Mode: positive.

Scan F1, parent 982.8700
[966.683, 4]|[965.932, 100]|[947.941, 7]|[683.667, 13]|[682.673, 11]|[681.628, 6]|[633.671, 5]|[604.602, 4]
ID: Ion formula probably C61H117NNaO6+. Another ion of the same compound would help confirm this. Some main peaks are unassigned, so the spectrum may be mixed. Retention time: 71.4 min.

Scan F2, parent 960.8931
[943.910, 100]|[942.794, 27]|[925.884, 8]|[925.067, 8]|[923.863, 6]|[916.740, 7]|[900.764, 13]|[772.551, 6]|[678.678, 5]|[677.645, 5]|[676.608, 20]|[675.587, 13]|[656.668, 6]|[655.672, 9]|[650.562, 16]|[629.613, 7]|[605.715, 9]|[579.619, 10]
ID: Ion formula probably C61H118NO6+. Retention time: 71.6 min.

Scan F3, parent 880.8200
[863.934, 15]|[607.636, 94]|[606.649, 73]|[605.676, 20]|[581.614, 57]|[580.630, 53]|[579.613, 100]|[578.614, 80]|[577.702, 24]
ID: Ion formula probably C55H108NO6+. The selected precursor is its M+2 isotope peak. Retention time: 71.8 min.

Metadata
Species: Mus musculus
Acquired on: LTQ Orbitrap Velos
Study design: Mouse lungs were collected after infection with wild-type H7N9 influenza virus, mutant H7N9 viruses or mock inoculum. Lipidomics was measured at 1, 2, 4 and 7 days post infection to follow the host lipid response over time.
Time: 2 days
Method: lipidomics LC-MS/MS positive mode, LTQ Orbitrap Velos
Material: lung
Project: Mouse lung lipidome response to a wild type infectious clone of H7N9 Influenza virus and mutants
